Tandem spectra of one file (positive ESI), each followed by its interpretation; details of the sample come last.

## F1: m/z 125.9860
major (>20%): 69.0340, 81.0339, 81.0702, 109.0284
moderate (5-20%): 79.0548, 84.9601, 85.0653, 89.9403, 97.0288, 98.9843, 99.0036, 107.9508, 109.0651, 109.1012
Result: No annotation. It comes off at 285 s.

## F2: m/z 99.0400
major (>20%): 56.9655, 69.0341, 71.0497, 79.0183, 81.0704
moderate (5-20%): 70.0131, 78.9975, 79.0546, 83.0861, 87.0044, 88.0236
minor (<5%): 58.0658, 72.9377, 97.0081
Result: Not annotated. It comes off at 285 s.

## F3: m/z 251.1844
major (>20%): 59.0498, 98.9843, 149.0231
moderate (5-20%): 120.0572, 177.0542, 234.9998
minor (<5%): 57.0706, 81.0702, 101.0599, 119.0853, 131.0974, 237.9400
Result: Best ion formula, uncertain: C12H27O5+. The call may need more than this one scan. Much of the strong signal is not assigned to this ion. It comes off at 286 s.

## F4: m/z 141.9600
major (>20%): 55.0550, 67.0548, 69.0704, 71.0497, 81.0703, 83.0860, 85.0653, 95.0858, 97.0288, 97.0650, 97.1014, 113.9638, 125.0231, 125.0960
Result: Not annotated. It comes off at 286 s.

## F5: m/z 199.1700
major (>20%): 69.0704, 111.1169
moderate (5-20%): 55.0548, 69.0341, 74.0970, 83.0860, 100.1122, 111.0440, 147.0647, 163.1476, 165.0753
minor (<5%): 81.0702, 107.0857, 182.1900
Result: By mass alone: 111.1169 C8H15+, 83.0860 C6H11+, 69.0704 C5H9+, 69.0341 C4H5O+, 55.0548 C4H7+. It comes off at 287 s.

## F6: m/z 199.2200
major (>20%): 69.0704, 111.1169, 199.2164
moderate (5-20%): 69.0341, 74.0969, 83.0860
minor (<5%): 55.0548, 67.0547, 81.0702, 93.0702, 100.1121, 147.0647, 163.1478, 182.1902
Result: Unknown. It comes off at 287 s.

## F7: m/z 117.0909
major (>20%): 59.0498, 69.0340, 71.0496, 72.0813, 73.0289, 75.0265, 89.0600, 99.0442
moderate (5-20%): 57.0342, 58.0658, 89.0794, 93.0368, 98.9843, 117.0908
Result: Ion C6H13O2+, likely [M+H]+ of C6H12O2; structure open. It comes off at 288 s.
Peaks: m/z 57.0342 C3H5O+; m/z 59.0498 C3H7O+; m/z 69.0340 C4H5O+; m/z 71.0496 C4H7O+; m/z 73.0289 C3H5O2+; m/z 89.0600 C4H9O2+; m/z 117.0908 precursor

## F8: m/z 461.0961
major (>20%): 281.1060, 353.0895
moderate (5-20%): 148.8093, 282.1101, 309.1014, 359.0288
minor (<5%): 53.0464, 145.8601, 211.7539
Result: Tentative formulas, best first: C16H21N4O10S+, score 0.44; C24H17N2O8+, score 0.38. It comes off at 289 s.

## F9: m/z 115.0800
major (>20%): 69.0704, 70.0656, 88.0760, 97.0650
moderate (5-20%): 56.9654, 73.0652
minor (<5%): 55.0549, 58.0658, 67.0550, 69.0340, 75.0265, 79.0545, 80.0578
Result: Unassigned. It comes off at 289 s.

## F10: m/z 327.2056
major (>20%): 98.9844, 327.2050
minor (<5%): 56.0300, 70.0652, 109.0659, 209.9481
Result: Best ion formula, uncertain: C20H27N2O2+. It comes off at 289 s.

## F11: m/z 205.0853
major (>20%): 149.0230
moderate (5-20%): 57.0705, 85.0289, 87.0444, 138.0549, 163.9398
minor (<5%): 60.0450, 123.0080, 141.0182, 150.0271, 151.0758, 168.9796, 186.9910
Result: Tentatively Monobutyl phthalate, CCCCOC(=O)c1ccccc1C(=O)O (C12H14O4, [M+H-H2O]+). It comes off at 290 s.
Peaks: m/z 57.0705 C4H9+; m/z 85.0289 C4H5O2+; m/z 87.0444 C4H7O2+; m/z 149.0230 C8H5O3+
Candidates for C12H14O4 [M+H-H2O]+, with the chance of each: Monobutyl phthalate, CCCCOC(=O)c1ccccc1C(=O)O: 64%; something else: 36%

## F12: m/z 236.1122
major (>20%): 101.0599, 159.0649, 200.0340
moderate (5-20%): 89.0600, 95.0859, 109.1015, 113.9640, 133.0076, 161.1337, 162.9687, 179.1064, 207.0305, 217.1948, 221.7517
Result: Best ion formula, uncertain: C9H18NO6+. It comes off at 290 s.
Peaks: m/z 89.0600 C4H9O2+; m/z 95.0859 C7H11+; m/z 101.0599 C5H9O2+; m/z 109.1015 C8H13+; m/z 159.0649 C7H11O4+

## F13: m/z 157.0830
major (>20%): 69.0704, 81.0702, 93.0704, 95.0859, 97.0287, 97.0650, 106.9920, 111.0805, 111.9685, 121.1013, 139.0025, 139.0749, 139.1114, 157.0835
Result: Best ion formula, uncertain: C6H14NaO3+. Another ion of the same compound would help confirm this. Much of the strong signal is not assigned to this ion. It comes off at 292 s.

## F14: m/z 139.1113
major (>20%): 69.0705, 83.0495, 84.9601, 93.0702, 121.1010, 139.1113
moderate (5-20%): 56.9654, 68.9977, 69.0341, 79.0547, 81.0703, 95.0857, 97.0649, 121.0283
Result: Ion formula C9H15O+; adduct and structure open. It comes off at 292 s.
Peaks: m/z 69.0341 C4H5O+; m/z 69.0705 C5H9+; m/z 79.0547 C6H7+; m/z 81.0703 C6H9+; m/z 83.0495 C5H7O+; m/z 93.0702 C7H9+; m/z 95.0857 C7H11+; m/z 97.0649 C6H9O+; m/z 121.1010 C9H13+; m/z 139.1113 precursor
Candidates for C9H14O [M+H]+, with the chance of each: Trans,cis-2,6-Nonadienal, CCC=CCCC=CC=O: 14%; 7-methyloct-6-en-1-yn-3-ol, C#CC(O)CCC=C(C)C: 5%; CC(C)C1C=CC(=O)CC1: 5%; something else: 76%

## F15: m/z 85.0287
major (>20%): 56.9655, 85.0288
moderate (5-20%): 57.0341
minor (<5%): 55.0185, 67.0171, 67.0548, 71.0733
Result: Mass differences fit CO to 57.0341. By mass alone: 57.0341 C3H5O+, 55.0185 C3H3O+. It comes off at 293 s.

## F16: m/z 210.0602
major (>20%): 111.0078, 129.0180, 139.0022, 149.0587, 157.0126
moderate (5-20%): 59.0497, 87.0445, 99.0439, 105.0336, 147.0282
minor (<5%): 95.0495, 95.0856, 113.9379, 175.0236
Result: Likely Citric acid, O=C(O)CC(O)(CC(=O)O)C(=O)O (C6H8O7, [M+NH4]+). It comes off at 293 s.
Peaks: m/z 59.0497 C3H7O+; m/z 87.0445 C4H7O2+; m/z 99.0439 C5H7O2+; m/z 111.0078 C5H3O3+; m/z 129.0180 C5H5O4+; m/z 147.0282 C5H7O5+; m/z 157.0126 C6H5O5+; m/z 175.0236 C6H7O6+
Candidates for C6H8O7 [M+NH4]+, with the chance of each: Citric acid, O=C(O)CC(O)(CC(=O)O)C(=O)O: 83%; something else: 17%

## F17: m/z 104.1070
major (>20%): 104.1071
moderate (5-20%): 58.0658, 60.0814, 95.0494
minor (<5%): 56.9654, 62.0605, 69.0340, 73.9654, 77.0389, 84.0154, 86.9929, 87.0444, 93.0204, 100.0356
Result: Best ion formula, uncertain: C5H14NO+. It comes off at 293 s.

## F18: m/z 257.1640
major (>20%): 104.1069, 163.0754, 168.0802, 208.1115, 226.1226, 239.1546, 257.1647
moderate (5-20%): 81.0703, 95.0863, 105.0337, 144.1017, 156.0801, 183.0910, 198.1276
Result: Tentatively Chanoclavine-I, CNC1Cc2c[nH]c3cccc(c23)C1C=C(C)CO (C16H20N2O, [M+H]+). Likely class: Ergoline and derivatives. It comes off at 294 s.
Peaks: m/z 81.0703 C6H9+; m/z 95.0863 C7H11+; m/z 104.1069 C5H14NO+; m/z 105.0337 C7H5O+; m/z 156.0801 C11H10N+; m/z 168.0802 C12H10N+; m/z 183.0910 C12H11N2+; m/z 198.1276 C14H16N+; m/z 208.1115 C15H14N+; m/z 226.1226 C15H16NO+; m/z 239.1546 C16H19N2+; m/z 257.1647 precursor
Candidates for C16H20N2O [M+H]+, with the chance of each: Chanoclavine-I, CNC1Cc2c[nH]c3cccc(c23)C1C=C(C)CO: 55%; Paliclavine, C=C(C)C(O)C1c2cccc3[nH]cc(c23)CC1NC: 17%; Fumigaclavine B, CC1CN(C)C2Cc3c[nH]c4cccc(c34)C2C1O: 9%; something else: 19%

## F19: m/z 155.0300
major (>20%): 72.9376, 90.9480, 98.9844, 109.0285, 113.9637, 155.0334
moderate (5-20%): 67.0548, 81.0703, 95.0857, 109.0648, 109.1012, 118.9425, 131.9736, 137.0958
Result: Not annotated. It comes off at 295 s.

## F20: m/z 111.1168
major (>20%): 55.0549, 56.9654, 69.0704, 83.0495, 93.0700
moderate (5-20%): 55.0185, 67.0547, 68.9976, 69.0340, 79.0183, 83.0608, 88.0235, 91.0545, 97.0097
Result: Best ion formula, uncertain: C8H15+. It comes off at 296 s.

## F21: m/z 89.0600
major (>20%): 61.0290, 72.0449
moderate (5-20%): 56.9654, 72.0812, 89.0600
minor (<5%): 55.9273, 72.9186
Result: Mass differences fit C2H4 to 61.0290. By mass alone: 61.0290 C2H5O2+. It comes off at 297 s.

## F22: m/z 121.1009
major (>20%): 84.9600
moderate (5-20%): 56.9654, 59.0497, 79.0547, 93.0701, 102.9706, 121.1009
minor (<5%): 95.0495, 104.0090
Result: Ion formula C9H13+; adduct and structure open. Another ion of the same compound would help confirm this. Much of the strong signal is not assigned to this ion. It comes off at 297 s.

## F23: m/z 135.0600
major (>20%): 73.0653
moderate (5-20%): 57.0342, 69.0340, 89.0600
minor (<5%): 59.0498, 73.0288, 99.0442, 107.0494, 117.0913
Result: By mass alone: 73.0653 C4H9O+. It comes off at 298 s.

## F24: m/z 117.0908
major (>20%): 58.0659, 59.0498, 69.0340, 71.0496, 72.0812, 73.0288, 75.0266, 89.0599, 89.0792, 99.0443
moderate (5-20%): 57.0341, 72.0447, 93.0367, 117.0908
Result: Ion C6H13O2+, likely [M+H]+ of C6H12O2; structure open. It comes off at 299 s.
Peaks: m/z 57.0341 C3H5O+; m/z 59.0498 C3H7O+; m/z 69.0340 C4H5O+; m/z 71.0496 C4H7O+; m/z 73.0288 C3H5O2+; m/z 89.0599 C4H9O2+; m/z 117.0908 precursor

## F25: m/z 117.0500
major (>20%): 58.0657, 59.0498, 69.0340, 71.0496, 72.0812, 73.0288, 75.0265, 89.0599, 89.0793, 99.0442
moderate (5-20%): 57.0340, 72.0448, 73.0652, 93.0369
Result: By mass alone: 58.0657 C3H8N+. It comes off at 299 s.

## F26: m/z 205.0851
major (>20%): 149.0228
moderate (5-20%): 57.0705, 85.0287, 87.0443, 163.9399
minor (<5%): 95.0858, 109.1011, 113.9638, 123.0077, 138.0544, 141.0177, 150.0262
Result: Tentatively Monobutyl phthalate, CCCCOC(=O)c1ccccc1C(=O)O (C12H14O4, [M+H-H2O]+). It comes off at 300 s.
Peaks: m/z 57.0705 C4H9+; m/z 85.0287 C4H5O2+; m/z 87.0443 C4H7O2+; m/z 149.0228 C8H5O3+
Candidates for C12H14O4 [M+H-H2O]+, with the chance of each: Monobutyl phthalate, CCCCOC(=O)c1ccccc1C(=O)O: 64%; something else: 36%

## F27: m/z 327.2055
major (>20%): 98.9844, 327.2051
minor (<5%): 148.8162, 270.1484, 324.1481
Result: Best ion formula, uncertain: C20H27N2O2+. It comes off at 300 s.

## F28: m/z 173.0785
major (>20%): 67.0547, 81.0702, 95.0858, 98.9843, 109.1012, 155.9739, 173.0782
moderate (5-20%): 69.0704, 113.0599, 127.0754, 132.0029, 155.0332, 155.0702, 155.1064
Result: Best ion formula, uncertain: C6H14NaO4+. The call may need more than this one scan. It comes off at 300 s.

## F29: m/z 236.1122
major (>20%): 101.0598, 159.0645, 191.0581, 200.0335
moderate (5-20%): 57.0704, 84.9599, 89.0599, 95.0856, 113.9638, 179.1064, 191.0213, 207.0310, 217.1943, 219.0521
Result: Best ion formula, uncertain: C9H18NO6+. It comes off at 301 s.

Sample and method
The study covers: Bacteria, Fungi
MS platform: Q Exactive Plus
Run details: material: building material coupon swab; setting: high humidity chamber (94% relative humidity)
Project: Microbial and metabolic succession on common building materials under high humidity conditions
